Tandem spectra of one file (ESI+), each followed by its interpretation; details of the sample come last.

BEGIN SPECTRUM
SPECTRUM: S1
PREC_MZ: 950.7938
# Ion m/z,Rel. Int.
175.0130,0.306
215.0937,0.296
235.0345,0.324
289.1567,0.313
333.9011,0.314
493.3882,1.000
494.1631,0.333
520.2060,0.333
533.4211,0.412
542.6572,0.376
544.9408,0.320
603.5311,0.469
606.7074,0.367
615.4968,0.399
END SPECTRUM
Tentative composition C57H109NO7P+. A better scan would help confirm this. Eluted at 551 s. CE 35.

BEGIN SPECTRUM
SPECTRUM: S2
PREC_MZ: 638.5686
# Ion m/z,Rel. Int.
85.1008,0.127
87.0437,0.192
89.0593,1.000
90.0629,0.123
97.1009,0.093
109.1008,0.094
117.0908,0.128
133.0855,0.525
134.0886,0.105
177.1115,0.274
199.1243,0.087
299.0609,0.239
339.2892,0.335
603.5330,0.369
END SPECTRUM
C39H76NO5+; most likely C39H72O5 as [M+NH4]+. No structure assigned. The spectrum may be mixed. Eluted at 546 s. CE 35.

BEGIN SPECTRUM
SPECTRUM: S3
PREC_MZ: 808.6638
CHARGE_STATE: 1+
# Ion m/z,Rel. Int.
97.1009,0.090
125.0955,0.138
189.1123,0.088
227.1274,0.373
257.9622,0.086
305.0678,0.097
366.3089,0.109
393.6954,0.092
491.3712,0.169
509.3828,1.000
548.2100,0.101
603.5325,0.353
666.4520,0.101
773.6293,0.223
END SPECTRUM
Tentative composition C48H90NO8+. Eluted at 547 s. CE 35.

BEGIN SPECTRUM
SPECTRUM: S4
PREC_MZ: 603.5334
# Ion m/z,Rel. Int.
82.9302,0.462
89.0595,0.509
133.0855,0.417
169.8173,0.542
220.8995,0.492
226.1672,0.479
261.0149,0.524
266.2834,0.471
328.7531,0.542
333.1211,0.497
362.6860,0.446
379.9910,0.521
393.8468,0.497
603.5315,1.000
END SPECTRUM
Ion formula C39H71O4+; adduct and structure open. A better scan would help confirm this. Much of the strong signal is not assigned to this ion. The spectrum may be mixed. Eluted at 548 s. CE 35.

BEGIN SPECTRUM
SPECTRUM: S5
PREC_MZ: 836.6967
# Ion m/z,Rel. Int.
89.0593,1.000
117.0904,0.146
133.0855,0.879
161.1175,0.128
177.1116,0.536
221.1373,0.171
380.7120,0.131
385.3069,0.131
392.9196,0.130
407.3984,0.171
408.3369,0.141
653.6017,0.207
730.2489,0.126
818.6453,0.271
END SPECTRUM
Tentative composition C50H94NO8+. The spectrum may be mixed. Eluted at 548 s. CE 35.

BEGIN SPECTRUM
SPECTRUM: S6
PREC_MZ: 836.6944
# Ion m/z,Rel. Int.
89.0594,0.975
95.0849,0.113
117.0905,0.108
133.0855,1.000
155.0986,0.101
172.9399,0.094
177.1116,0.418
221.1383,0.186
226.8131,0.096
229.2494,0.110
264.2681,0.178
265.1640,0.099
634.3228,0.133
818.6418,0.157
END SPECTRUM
Tentative composition C50H94NO8+. The spectrum may be mixed. Eluted at 552 s. CE 35.

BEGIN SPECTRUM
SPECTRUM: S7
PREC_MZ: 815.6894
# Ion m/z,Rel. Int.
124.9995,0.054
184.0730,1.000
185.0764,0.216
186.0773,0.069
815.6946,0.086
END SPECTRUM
Probably SM 42:2;O2, C47H93N2O6P, as [M+H]+. What was isolated is the M+2 isotope of that ion. Eluted at 544 s. CE 35.

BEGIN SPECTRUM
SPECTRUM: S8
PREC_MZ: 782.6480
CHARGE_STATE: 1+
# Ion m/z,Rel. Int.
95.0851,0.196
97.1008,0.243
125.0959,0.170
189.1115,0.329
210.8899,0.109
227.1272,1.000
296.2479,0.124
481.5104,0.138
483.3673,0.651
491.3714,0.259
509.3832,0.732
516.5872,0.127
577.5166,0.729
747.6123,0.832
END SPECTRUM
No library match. No formula scored well. Mass differences fit H2O + NH3 to 747.6123. Small ions: 125.0959 C8H13O+, 97.1008 C7H13+, 95.0851 C7H11+. Eluted at 547 s. CE 35.

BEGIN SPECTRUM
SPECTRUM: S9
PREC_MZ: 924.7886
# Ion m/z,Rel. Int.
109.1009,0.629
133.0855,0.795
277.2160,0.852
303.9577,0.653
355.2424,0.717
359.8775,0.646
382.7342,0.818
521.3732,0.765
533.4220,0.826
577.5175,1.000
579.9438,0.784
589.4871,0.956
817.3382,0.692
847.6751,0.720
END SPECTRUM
Tentative composition C55H106NO9+. A better scan would help confirm this. The spectrum may be mixed. Eluted at 545 s. CE 35.

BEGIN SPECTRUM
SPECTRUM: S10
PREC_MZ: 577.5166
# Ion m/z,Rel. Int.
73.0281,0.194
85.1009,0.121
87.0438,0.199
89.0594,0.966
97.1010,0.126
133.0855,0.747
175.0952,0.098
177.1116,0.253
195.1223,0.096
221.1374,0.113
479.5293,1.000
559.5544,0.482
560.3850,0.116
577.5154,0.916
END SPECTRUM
Ion formula C37H69O4+; adduct and structure open. Class: Glycerolipids. A better scan would help confirm this. The spectrum may be mixed. Eluted at 546 s. CE 35.

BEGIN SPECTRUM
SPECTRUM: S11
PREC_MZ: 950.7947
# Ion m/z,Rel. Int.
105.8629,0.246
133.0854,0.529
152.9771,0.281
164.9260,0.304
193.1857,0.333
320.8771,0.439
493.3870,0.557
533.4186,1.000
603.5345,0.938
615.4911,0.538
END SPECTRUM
Tentative composition C57H109NO7P+. A better scan would help confirm this. Eluted at 548 s. CE 35.

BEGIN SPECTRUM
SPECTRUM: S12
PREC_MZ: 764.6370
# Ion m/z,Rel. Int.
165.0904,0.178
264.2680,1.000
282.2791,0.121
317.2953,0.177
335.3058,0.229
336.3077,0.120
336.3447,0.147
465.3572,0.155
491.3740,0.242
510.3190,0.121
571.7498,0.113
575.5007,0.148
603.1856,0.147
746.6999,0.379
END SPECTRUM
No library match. No formula scored well. Eluted at 544 s. CE 35.

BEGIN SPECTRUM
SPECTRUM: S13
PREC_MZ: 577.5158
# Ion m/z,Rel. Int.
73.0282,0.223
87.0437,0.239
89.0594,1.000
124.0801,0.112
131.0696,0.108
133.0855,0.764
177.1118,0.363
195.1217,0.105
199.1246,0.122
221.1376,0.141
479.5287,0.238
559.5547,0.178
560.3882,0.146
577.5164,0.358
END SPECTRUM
Tentative composition C37H69O4+. Eluted at 550 s. CE 35.

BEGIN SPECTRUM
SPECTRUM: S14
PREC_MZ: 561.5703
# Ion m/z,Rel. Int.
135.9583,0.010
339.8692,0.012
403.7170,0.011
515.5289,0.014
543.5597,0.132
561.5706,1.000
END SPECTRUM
Tentative composition C37H73N2O+. Eluted at 548 s. CE 35.
Possible structures for C37H72N2O [M+H]+ (probability): 0.12 1,3-bis(octadec-1-enyl)urea, CCCCCCCCCCCCCCCCC=CNC(=O)NC=CCCCCCCCCCCCCCCCC; 0.03 CCCCCCCCCCCCCCCCCCCC(O)CCC(=N)N1CCC(CC2CCCCCC2C)CC1; 0.85 not listed

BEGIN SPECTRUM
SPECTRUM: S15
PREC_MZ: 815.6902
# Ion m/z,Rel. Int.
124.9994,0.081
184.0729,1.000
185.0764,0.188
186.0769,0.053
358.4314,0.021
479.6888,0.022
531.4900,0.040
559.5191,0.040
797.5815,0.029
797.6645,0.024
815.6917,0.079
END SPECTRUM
Probably SM 42:2;O2, C47H93N2O6P, as [M+H]+. What was isolated is the M+2 isotope of that ion. The spectrum may be mixed. Eluted at 548 s. CE 35.

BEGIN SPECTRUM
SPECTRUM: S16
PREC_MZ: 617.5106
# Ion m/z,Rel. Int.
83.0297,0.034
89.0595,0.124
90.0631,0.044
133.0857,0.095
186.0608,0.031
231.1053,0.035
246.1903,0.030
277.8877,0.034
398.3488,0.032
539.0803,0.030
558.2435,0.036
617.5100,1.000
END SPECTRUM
Tentative composition C37H70NaO5+. A better scan would help confirm this. The spectrum may be mixed. Eluted at 546 s. CE 35.

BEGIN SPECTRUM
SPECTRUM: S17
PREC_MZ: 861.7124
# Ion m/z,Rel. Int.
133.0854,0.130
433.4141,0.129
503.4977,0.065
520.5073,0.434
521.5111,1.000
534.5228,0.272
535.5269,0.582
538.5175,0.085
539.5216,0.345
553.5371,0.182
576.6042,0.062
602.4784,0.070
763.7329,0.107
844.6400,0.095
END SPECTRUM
Tentative composition C49H99NO8P+. What was isolated is the M+1 isotope of that ion. The spectrum may be mixed. Eluted at 549 s. CE 35.

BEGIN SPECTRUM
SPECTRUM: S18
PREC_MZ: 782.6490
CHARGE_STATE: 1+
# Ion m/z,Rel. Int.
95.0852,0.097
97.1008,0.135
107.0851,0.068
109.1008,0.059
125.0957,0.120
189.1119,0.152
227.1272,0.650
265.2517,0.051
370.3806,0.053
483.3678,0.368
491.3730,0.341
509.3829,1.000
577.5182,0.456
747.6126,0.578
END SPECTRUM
Tentative composition C46H88NO8+. Eluted at 550 s. CE 35.

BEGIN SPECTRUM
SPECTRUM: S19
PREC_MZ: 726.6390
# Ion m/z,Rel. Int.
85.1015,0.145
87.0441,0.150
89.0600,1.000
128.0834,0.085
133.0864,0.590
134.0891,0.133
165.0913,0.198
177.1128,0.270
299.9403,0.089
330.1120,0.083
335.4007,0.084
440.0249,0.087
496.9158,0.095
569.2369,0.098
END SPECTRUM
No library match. No formula scored well. Small ions: 89.0600 C4H9O2+, 87.0441 C4H7O2+, 85.1015 C6H13+. The spectrum may be mixed. Eluted at 550 s. CE 35.

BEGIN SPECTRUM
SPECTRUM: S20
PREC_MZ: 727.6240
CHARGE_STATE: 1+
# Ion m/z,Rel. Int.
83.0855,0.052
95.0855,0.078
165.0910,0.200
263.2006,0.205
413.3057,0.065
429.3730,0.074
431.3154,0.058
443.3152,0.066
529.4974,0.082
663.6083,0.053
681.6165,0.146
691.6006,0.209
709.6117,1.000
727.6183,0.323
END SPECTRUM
Tentative composition C47H83O5+. A better scan would help confirm this. Eluted at 548 s. CE 35.

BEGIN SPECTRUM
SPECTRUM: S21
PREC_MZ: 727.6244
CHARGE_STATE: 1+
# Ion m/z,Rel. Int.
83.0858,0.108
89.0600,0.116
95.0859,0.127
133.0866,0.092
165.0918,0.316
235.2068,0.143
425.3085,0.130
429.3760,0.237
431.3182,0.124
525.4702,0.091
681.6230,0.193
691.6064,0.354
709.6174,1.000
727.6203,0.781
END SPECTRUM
Tentative composition C47H83O5+. A better scan would help confirm this. Eluted at 545 s. CE 35.

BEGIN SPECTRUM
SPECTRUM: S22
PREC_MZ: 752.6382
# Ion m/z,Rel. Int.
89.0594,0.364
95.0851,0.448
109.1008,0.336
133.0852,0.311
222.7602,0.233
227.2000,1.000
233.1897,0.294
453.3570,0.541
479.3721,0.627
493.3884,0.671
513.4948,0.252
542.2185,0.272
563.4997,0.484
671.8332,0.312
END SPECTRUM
Tentative composition C45H86NO7+. The spectrum may be mixed. Eluted at 552 s. CE 35.

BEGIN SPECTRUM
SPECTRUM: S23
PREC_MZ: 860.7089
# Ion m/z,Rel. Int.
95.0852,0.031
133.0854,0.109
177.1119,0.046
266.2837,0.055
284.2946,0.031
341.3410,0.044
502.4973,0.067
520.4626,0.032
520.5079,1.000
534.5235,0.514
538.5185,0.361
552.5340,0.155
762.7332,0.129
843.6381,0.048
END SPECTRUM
Tentative composition C49H99NO8P+. The spectrum may be mixed. Eluted at 549 s. CE 35.

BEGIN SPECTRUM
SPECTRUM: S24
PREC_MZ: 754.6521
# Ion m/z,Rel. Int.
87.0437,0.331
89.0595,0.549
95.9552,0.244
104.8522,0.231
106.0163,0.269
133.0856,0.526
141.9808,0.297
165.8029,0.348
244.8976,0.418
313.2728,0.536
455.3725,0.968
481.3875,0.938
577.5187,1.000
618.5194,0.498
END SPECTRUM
Tentative composition C45H88NO7+. Eluted at 546 s. CE 35.

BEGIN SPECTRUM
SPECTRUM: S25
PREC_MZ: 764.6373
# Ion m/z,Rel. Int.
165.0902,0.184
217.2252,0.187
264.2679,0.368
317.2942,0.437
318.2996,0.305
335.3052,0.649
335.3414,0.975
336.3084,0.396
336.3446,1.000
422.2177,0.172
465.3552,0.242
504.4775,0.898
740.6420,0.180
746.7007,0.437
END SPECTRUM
Tentative composition C46H86NO7+. A better scan would help confirm this. Much of the strong signal is not assigned to this ion. Eluted at 548 s. CE 35.

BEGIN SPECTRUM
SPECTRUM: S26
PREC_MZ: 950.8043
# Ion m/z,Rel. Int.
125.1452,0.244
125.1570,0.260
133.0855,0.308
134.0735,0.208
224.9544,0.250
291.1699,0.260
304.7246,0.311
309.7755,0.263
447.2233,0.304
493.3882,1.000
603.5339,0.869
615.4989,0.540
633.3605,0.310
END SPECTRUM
Tentative composition C57H108NO9+. A better scan would help confirm this. The spectrum may be mixed. Eluted at 550 s. CE 35.

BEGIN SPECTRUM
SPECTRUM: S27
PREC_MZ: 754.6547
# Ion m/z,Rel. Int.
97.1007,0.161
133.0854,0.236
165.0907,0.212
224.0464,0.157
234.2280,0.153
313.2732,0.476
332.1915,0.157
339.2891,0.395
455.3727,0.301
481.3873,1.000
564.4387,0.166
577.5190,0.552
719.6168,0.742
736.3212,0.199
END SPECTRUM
Tentative composition C45H88NO7+. Eluted at 549 s. CE 35.

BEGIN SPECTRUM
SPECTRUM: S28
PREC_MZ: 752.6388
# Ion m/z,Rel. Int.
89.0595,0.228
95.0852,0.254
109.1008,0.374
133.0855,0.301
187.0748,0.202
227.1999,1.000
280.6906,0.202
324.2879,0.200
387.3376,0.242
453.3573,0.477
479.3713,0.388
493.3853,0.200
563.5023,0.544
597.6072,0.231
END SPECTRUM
Tentative composition C45H86NO7+. Eluted at 547 s. CE 35.

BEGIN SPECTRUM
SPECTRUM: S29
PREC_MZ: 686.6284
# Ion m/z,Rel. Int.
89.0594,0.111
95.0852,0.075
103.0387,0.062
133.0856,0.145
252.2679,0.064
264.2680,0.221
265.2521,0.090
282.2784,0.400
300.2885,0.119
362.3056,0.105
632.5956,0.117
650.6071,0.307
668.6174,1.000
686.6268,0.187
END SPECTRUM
Tentatively the lipid Cer 41:0;O5 (C41H83NO6, [M+H]+). Eluted at 550 s. CE 35.

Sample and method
Source: Homo sapiens
Instrument: Obitrap ID-X Tribrid
Run details: method: reversed-phase C18, positive ESI, lipidomics; decomposition stage: Skeletonised; material: tibial bone; time: 219 days post-mortem; clinical group: deceased body donor
Title: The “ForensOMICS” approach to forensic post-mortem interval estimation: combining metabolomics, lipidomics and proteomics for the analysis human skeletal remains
